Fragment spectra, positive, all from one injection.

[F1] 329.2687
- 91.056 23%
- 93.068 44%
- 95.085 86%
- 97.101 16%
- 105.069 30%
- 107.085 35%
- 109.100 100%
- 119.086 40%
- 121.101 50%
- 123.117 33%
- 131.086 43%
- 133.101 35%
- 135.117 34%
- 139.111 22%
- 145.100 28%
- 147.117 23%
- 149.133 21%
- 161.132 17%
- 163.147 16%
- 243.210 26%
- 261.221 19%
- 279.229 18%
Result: Likely formula C19H36O4 ([M+H]+, ion C19H37O4+). Confidence 0.79. Observed at 3.7 min.
Fragment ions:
261.221: C18H29O+ (CH8O3 lost)
243.210: C18H27+ (CH10O4 lost)
163.147: C12H19+ (C7H18O4 lost)
161.132: C12H17+ (C7H20O4 lost)
149.133: C11H17+ (C8H20O4 lost)
147.117: C11H15+ (C8H22O4 lost)
145.100: C11H13+ (C8H24O4 lost)
139.111: C9H15O+ (C10H22O3 lost)
135.117: C10H15+ (C9H22O4 lost)
133.101: C10H13+ (C9H24O4 lost)
131.086: C10H11+ (C9H26O4 lost)
123.117: C9H15+
121.101: C9H13+
119.086: C9H11+
109.100: C8H13+
107.085: C8H11+
105.069: C8H9+
97.101: C7H13+
95.085: C7H11+

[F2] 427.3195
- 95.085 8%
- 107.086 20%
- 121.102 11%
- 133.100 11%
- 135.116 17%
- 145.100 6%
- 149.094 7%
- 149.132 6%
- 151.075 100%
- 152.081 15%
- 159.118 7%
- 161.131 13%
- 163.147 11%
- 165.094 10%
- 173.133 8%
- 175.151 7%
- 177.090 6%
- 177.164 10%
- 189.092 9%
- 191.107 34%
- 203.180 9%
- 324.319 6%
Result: Tentative composition C28H43O3+. Confidence 0.87. Observed at 4.4 min.
Ranked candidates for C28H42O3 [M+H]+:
15% 13'-Hydroxy-gamma-tocotrienol, CC(=CCCC(C)=CCCC(C)=CCCC1(C)CCc2cc(O)c(C)c(C)c2O1)CO
4% COc1cc(C)c2c(c1)CC1C(C)(CCC3C1(C)CCC1C(C)(C)C(O)CCC13C)O2
81% none of these
Fragment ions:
203.180: C15H23+
191.107: C12H15O2+
177.164: C13H21+
177.090: C11H13O2+
173.133: C13H17+
163.147: C12H19+
151.075: C9H11O2+
149.132: C11H17+
145.100: C11H13+
135.116: C10H15+
133.100: C10H13+
107.086: C8H11+
95.085: C7H11+

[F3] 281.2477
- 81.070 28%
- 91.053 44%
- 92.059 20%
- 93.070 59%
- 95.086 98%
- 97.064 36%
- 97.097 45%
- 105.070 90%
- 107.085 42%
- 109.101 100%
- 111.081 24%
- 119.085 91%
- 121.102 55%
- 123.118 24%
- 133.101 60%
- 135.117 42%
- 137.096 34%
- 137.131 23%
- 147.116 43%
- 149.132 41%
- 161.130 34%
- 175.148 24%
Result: Tentatively the lipid FA 18:2 (C18H32O2, [M+H]+). Confidence 0.56. Observed at 3.9 min.
Fragment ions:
149.132: C11H17+ (C7H16O2 lost)
147.116: C11H15+ (C7H18O2 lost)
137.096: C9H13O+ (C9H20O lost)
135.117: C10H15+ (C8H18O2 lost)
133.101: C10H13+ (C8H20O2 lost)
123.118: C9H15+ (C9H18O2 lost)
119.085: C9H11+ (C9H22O2 lost)
111.081: C7H11O+ (C11H22O lost)
109.101: C8H13+ (C10H20O2 lost)
107.085: C8H11+ (C10H22O2 lost)
105.070: C8H9+ (C10H24O2 lost)
97.064: C6H9O+ (C12H24O lost)
93.070: C7H9+ (C11H24O2 lost)
91.053: C7H7+ (C11H26O2 lost)
81.070: C6H9+

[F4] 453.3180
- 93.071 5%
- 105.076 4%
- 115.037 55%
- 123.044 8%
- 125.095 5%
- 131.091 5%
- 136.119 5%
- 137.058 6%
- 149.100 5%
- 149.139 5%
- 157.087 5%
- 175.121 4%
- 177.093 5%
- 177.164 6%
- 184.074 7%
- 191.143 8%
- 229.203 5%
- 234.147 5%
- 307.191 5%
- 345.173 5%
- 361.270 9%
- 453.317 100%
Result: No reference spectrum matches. No formula scored well. Fragments with one fitting formula: 149.139 C5H17N4O+, 123.044 C7H7O2+. Observed at 4.0 min.

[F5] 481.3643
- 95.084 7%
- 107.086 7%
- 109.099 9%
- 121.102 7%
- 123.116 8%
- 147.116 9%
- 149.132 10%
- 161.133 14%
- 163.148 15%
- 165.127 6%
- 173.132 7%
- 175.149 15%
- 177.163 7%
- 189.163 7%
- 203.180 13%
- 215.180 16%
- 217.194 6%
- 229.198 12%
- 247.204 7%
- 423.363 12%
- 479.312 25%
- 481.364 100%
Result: Likely formula C30H50O3 ([M+Na]+, ion C30H50NaO3+). Observed at 4.6 min.

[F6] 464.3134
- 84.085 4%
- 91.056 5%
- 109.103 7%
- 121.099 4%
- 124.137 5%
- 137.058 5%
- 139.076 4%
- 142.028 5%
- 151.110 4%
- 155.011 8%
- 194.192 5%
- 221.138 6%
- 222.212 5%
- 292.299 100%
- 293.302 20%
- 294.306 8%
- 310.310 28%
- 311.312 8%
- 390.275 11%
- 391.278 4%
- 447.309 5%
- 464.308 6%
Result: Tentatively the lipid LPE O-18:2 (C23H46NO6P, [M+H]+). This scan alone may not settle the call. Confidence 0.63. Observed at 3.9 min.
Fragment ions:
464.308: C23H47NO6P+ (precursor)
390.275: C20H41NO4P+ (C3H6O2 lost)
310.310: C20H40NO+ (C3H7O5P lost)
292.299: C20H38N+ (C3H9O6P lost)
155.011: C3H8O5P+

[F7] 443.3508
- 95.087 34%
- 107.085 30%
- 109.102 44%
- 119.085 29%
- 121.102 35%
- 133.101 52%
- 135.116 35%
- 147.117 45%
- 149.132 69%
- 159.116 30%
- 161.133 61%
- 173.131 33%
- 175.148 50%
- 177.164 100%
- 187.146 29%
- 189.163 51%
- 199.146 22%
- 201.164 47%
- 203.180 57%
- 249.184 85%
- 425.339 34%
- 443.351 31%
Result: Likely formula C29H46O3 ([M+H]+, ion C29H47O3+). Class: Prenol lipids. Confidence 0.74. Observed at 3.8 min.
Fragment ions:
443.351: C29H47O3+ (precursor)
425.339: C29H45O2+ (H2O lost)
249.184: C16H25O2+ (C13H22O lost)
203.180: C15H23+
201.164: C15H21+
189.163: C14H21+
177.164: C13H21+
175.148: C13H19+
161.133: C12H17+
159.116: C12H15+
149.132: C11H17+
147.117: C11H15+
135.116: C10H15+
133.101: C10H13+
121.102: C9H13+
119.085: C9H11+
109.102: C8H13+
107.085: C8H11+

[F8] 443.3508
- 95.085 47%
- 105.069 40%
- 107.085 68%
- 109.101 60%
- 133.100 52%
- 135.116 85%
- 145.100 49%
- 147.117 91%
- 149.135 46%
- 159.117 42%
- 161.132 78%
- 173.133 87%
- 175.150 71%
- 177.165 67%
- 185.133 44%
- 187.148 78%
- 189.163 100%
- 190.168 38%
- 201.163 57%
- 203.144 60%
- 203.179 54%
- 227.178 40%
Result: Likely formula C29H46O3 ([M+H]+, ion C29H47O3+). Confidence 0.79. Observed at 4.4 min.
Ranked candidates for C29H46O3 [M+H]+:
7% CC(=O)C1CCC2(C=O)CCC3(C)C(CCC4C5(C)CCC(O)C(C)(C)C5CCC43C)C12
6% C=C(C)C1CCC2(C(=O)O)CCC3(C)C(CCC4C5(C)CC(O)C(C)(C)C5CCC43C)C12
4% CC1CCC23COC4(CCC5C6(C)CCC(O)C(C)(C)C6CCC5(C)C4(C)CC2=O)C3C1
83% none of these
Fragment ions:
227.178: C17H23+
203.179: C15H23+
201.163: C15H21+
189.163: C14H21+
187.148: C14H19+
185.133: C14H17+
161.132: C12H17+
159.117: C12H15+
147.117: C11H15+
135.116: C10H15+
109.101: C8H13+
107.085: C8H11+
105.069: C8H9+
95.085: C7H11+

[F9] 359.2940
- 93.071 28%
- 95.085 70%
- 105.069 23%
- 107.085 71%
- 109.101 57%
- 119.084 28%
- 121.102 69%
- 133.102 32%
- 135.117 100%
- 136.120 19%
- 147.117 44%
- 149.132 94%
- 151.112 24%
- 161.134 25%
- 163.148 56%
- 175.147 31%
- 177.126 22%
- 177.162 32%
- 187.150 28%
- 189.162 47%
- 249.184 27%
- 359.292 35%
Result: Tentatively Lithocholic acid, CC(CCC(=O)O)C1CCC2C3CCC4CC(O)CCC4(C)C3CCC12C (C24H40O3, [M+H-H2O]+). Class: Steroids and steroid derivatives. Confidence 0.59. Observed at 4.2 min.
Ranked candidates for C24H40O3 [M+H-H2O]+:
59% Lithocholic acid, CC(CCC(=O)O)C1CCC2C3CCC4CC(O)CCC4(C)C3CCC12C
4% CC(CCC(=O)O)C1CCC2C3CCC4CCCC(O)C4(C)C3CCC12C
3% 7alpha-Hydroxy-5beta-cholan-24-oic Acid, CC(CCC(=O)O)C1CCC2C3C(O)CC4CCCCC4(C)C3CCC12C
34% none of these
Fragment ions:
359.292: C24H39O2+ (precursor)
249.184: C16H25O2+ (C8H14 lost)
163.148: C12H19+ (C12H20O2 lost)
151.112: C10H15O+
149.132: C11H17+
147.117: C11H15+
135.117: C10H15+
133.102: C10H13+
121.102: C9H13+
109.101: C8H13+
107.085: C8H11+
105.069: C8H9+
95.085: C7H11+
93.071: C7H9+

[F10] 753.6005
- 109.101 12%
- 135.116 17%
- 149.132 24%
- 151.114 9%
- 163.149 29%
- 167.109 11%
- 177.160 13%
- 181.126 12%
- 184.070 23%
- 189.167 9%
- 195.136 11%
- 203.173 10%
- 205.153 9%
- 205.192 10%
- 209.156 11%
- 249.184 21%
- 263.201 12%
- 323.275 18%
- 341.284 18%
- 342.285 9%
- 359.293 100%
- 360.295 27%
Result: Ion formula C48H81O6+; adduct and structure open. This scan alone may not settle the call. Confidence 0.98. Observed at 4.2 min.
Fragment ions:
359.293: C24H39O2+
341.284: C24H37O+
263.201: C17H27O2+
249.184: C16H25O2+
149.132: C11H17+
135.116: C10H15+
109.101: C8H13+

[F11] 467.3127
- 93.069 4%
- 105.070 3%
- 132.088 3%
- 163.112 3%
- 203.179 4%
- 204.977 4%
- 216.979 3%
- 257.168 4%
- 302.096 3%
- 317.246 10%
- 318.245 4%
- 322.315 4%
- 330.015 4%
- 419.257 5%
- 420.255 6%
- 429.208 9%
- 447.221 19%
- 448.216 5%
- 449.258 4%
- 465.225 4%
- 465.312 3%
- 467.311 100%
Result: Tentative composition C28H44NaO4+. Another ion of the same compound would help confirm this. Observed at 4.4 min.

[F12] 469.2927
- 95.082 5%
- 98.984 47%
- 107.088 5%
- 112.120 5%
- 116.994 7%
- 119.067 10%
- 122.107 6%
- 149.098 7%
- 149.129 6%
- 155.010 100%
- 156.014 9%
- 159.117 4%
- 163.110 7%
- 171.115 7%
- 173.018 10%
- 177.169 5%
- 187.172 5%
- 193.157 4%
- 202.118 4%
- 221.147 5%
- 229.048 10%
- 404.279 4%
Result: Tentatively the lipid LPG O-16:1 (C22H45O8P, [M+H]+). Confidence 0.57. Observed at 3.8 min.
Fragment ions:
229.048: C6H14O7P+
159.117: C12H15+
155.010: C3H8O5P+
98.984: H4O4P+

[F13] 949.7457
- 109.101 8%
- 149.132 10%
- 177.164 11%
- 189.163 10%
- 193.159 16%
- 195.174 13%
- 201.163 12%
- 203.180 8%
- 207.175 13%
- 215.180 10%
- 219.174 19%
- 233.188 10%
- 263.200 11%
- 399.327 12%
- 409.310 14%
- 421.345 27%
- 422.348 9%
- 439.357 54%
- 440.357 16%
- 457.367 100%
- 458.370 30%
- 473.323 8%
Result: Tentative composition C60H101O8+. Confidence 0.75. Observed at 3.6 min.
Fragment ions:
473.323: C29H45O5+
457.367: C30H49O3+
439.357: C30H47O2+
421.345: C30H45O+
409.310: C28H41O2+
263.200: C17H27O2+
219.174: C15H23O+
207.175: C14H23O+
201.163: C15H21+
195.174: C13H23O+
193.159: C13H21O+
189.163: C14H21+
177.164: C13H21+
149.132: C11H17+
109.101: C8H13+

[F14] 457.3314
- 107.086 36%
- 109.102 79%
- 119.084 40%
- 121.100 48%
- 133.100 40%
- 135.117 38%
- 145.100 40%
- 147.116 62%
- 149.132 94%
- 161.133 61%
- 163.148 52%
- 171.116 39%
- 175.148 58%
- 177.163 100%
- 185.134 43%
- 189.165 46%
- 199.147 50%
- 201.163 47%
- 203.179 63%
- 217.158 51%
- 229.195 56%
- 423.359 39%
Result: Likely formula C29H44O4 ([M+H]+, ion C29H45O4+). Confidence 0.78. Observed at 4.6 min.
Fragment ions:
229.195: C17H25+
217.158: C15H21O+
203.179: C15H23+
201.163: C15H21+
177.163: C13H21+
175.148: C13H19+
171.116: C13H15+
163.148: C12H19+
161.133: C12H17+
149.132: C11H17+
147.116: C11H15+
145.100: C11H13+
135.117: C10H15+
133.100: C10H13+
121.100: C9H13+
119.084: C9H11+
109.102: C8H13+
107.086: C8H11+

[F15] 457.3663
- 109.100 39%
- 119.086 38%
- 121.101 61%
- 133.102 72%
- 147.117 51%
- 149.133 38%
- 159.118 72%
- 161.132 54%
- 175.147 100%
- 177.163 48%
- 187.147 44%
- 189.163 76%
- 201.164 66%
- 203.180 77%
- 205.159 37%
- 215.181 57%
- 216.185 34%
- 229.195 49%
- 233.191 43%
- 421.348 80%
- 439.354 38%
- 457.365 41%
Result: Likely formula C30H48O3 ([M+H]+, ion C30H49O3+). Confidence 0.82. Observed at 4.4 min.
Ranked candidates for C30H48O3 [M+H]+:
6% CC1CCC2(C=O)CCC3(C)C(=CCC4C5(C)CC(O)C(O)C(C)(C)C5CCC43C)C2C1C
6% Oleanolic acid, CC1(C)CCC2(C(=O)O)CCC3(C)C(=CCC4C5(C)CCC(O)C(C)(C)C5CCC43C)C2C1
5% Soyasapogenol E, CC1(C)CC(=O)C2(C)CCC3(C)C(=CCC4C5(C)CCC(O)C(C)(CO)C5CCC43C)C2C1
4% C=C(C)C1CCC2(CO)CCC3(C)C(CCC4C5(C)CCC(=O)C(C)(CO)C5CCC43C)C12
3% Betulinic Acid, C=C(C)C1CCC2(C(=O)O)CCC3(C)C(CCC4C5(C)CCC(O)C(C)(C)C5CCC43C)C12
76% none of these
Fragment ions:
457.365: C30H49O3+ (precursor)
421.348: C30H45O+ (2 H2O lost)
229.195: C17H25+
205.159: C14H21O+
203.180: C15H23+
201.164: C15H21+
189.163: C14H21+
177.163: C13H21+
175.147: C13H19+
161.132: C12H17+
149.133: C11H17+
147.117: C11H15+
133.102: C10H13+
121.101: C9H13+
119.086: C9H11+
109.100: C8H13+

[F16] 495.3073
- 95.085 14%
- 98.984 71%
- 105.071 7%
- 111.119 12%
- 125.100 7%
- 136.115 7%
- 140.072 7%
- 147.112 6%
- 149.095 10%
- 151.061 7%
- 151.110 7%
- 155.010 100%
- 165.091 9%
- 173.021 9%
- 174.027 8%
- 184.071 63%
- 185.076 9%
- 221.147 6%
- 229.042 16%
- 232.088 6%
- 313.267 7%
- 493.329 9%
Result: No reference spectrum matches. No formula scored well. Fragments with one fitting formula: 165.091 C10H13O2+, 95.085 C7H11+. Observed at 3.9 min.

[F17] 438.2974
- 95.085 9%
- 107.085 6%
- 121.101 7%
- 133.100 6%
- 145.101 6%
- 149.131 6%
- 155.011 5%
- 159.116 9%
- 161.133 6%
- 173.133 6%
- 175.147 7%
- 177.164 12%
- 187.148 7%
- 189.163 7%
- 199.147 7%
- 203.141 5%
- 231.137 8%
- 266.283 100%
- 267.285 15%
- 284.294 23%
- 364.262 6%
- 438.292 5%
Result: Likely formula C21H44NO6P ([M+H]+, ion C21H45NO6P+). Confidence 0.92. Observed at 3.7 min.
Fragment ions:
438.292: C21H45NO6P+ (precursor)
364.262: C18H39NO4P+ (C3H6O2 lost)
284.294: C18H38NO+ (C3H7O5P lost)
266.283: C18H36N+ (C3H9O6P lost)
231.137: C15H19O2+
199.147: C15H19+
189.163: C14H21+
187.148: C14H19+
177.164: C13H21+
175.147: C13H19+
173.133: C13H17+
161.133: C12H17+
159.116: C12H15+
145.101: C11H13+
121.101: C9H13+
107.085: C8H11+
95.085: C7H11+

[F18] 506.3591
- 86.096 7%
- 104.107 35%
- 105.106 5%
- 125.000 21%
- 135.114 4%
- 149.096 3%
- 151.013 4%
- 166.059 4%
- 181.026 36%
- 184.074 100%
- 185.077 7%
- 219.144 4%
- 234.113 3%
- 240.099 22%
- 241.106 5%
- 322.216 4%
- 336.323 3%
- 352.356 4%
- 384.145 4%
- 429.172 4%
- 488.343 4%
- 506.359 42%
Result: Ion formula C26H53NO6P+; adduct and structure open. This scan alone may not settle the call. Confidence 0.98. Observed at 4.0 min.
Fragment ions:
506.359: C26H53NO6P+ (precursor)
240.099: C8H19NO5P+
184.074: C5H15NO4P+
181.026: C5H10O5P+
125.000: C2H6O4P+
104.107: C5H14NO+
86.096: C5H12N+

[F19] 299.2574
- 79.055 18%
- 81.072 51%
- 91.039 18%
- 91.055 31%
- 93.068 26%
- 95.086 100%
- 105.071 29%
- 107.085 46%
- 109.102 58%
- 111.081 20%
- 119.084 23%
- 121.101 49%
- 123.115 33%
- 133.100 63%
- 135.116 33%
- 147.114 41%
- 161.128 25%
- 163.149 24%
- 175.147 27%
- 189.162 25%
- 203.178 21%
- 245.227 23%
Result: Ion formula C18H35O3+; adduct and structure open. This scan alone may not settle the call. Observed at 3.9 min.

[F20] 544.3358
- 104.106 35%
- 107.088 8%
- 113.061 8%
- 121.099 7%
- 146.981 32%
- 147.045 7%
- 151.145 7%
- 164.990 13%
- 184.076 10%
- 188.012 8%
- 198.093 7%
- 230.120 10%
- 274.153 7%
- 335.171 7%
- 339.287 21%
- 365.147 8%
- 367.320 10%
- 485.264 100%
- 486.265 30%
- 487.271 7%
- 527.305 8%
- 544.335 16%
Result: Likely formula C26H52NO7P ([M+Na]+, ion C26H52NNaO7P+). Class: Glycerophospholipids. Confidence 0.76. Observed at 3.8 min.
Fragment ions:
544.335: C26H52NNaO7P+ (precursor)
485.264: C23H43NaO7P+ (C3H9N lost)
367.320: C23H43O3+ (C3H9NNaO4P lost)
274.153: C11H26NNaO3P+
184.076: C12H10NO+
146.981: C2H5NaO4P+

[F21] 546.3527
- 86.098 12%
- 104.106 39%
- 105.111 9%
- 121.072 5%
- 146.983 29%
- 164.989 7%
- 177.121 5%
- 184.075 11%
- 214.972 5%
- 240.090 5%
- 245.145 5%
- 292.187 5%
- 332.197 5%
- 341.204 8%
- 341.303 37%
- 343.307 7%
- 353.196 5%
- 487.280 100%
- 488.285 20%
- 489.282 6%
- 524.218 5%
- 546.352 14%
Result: Tentatively the lipid LPC 18:0 (C26H54NO7P, [M+Na]+). Confidence 0.51. Observed at 4.3 min.
Fragment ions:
546.352: C26H54NNaO7P+ (precursor)
487.280: C23H45NaO7P+ (C3H9N lost)
332.197: C14H32NNaO4P+
184.075: C12H10NO+
104.106: C5H14NO+

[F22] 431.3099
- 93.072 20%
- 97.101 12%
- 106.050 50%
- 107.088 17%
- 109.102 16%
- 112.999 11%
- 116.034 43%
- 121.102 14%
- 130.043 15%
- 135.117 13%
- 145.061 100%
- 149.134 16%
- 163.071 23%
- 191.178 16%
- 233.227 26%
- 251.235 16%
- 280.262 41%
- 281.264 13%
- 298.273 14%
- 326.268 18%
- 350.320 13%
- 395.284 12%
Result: Tentatively N-3-hydroxy-13-methyl-hexadecanoyl glycyl-serine, CC(C)CCCCCCCCCCCC(O)CC(=O)NCC(=O)NC(CO)C(=O)O or a related isomer (C22H42N2O6, [M+H]+). Confidence 0.59. Observed at 3.7 min.
Ranked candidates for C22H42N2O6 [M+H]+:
59% N-3-hydroxy-13-methyl-hexadecanoyl glycyl-serine, CC(C)CCCCCCCCCCCC(O)CC(=O)NCC(=O)NC(CO)C(=O)O
4% CCCCCCCCCCCCCCC(O)CC(=O)NCC(=O)NC(CO)C(=O)O (in silico)
37% none of these
Fragment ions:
326.268: C19H36NO3+ (C3H7NO3 lost)
298.273: C18H36NO2+ (C4H7NO4 lost)
280.262: C18H34NO+ (C4H9NO5 lost)
233.227: C17H29+ (C5H14N2O6 lost)
191.178: C14H23+
163.071: C5H11N2O4+
145.061: C5H9N2O3+
135.117: C10H15+
116.034: C4H6NO3+
106.050: C3H8NO3+
97.101: C7H13+

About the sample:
Organism or sample type: Mus musculus
Instrument: impact
Study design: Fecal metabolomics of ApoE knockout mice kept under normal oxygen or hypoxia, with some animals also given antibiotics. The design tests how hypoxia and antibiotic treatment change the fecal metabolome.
Material: feces
Genotype: ApoE knockout
Dataset: ApoE-Knockout Mice Hypoxia Antibiotics
Tags: Fecal, Mouse, Hypoxia
